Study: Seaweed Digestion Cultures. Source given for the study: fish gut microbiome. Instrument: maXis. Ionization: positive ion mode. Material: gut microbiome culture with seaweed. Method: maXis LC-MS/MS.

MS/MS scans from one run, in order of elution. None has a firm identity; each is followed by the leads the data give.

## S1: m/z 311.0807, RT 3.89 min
92.0503:16[C6H6N+ (piece *c1ccc(N)cc1)] 108.0449:25[C6H6NO+] 127.0513:4 154.0607:7[C6H8N3O2+ (piece *Nc1cc(OC)nc(OC)n1)] 155.0688:7 156.0113:40[C6H6NO2S+ (piece *S(=O)(=O)c1ccc(N)cc1)] 156.0767:100[C6H10N3O2+ (piece *Nc1cc(OC)nc(OC)n1)] 157.0804:7 173.0581:7 218.0228:12[C6H8N3O4S+ (piece *S(=O)(=O)Nc1cc(OC)nc(OC)n1)] 230.0803:4 245.1032:18[C12H13N4O2+ (loss of H2O2S)] 311.0807:28[C12H15N4O4S+ precursor]
What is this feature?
[M+H]+ of C12H14N4O4S, probably Sulfadimethoxine, COc1cc(NS(=O)(=O)c2ccc(N)cc2)nc(OC)n1. Likely class: Benzene and substituted derivatives. (p = 0.79).
Chance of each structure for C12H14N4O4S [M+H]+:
Sulfadimethoxine, COc1cc(NS(=O)(=O)c2ccc(N)cc2)nc(OC)n1 (79%)
sulphamoprine, COc1cc(OC)nc(NS(=O)(=O)c2ccc(N)cc2)n1 (9%)
Sulfadoxine, COc1ncnc(NS(=O)(=O)c2ccc(N)cc2)c1OC (5%)
not listed (7%)

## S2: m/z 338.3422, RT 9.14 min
81.0706:18[C6H9+] 83.0869:53[C6H11+] 95.0864:37[C7H11+] 97.0650:47[C6H9O+] 97.1021:32[C7H13+] 100.0765:23[C5H10NO+] 107.0866:34[C8H11+] 109.1012:14[C8H13+] 111.0803:14[C7H11O+] 111.1172:20[C8H15+] 114.0927:22[C6H12NO+] 121.1011:28[C9H13+] 128.1078:19[C7H14NO+] 133.1010:15[C10H13+] 134.0965:100 135.1168:61[C10H15+] 139.1124:14[C9H15O+ (loss of C13H29N)] 142.1229:16[C8H16NO+ (loss of C14H28)] 149.1312:26 170.1543:17[C10H20NO+ (loss of C12H24)] 184.8895:28 249.1110:15 266.1906:21 279.1227:38 279.1534:22 296.3273:24 321.3136:25[C22H41O+ (loss of NH3)] 338.3390:36[C22H44NO+ precursor]
Which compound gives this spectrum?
Composition C22H44NO+; not identified further. (p = 1.00)

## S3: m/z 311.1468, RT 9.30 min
82.9461:24 83.0856:22[C6H11+] 88.0772:47 97.1004:40[C7H13+] 102.0926:25 121.0654:22[C8H9O+ (loss of C6H15NaO5)] 123.0439:38 135.1181:24[C10H15+ (loss of C4H9NaO6)] 181.0805:59 184.8908:29 221.1137:22[C11H18NaO3+ (loss of C3H6O3)] 237.1100:100[C11H18NaO4+ (loss of C3H6O2)] 309.1302:24 309.1680:49 311.1479:31[C14H24NaO6+ precursor]
Best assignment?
Tentative composition C14H24NaO6+. This spectrum alone may not be enough to confirm it. (p = 0.65)
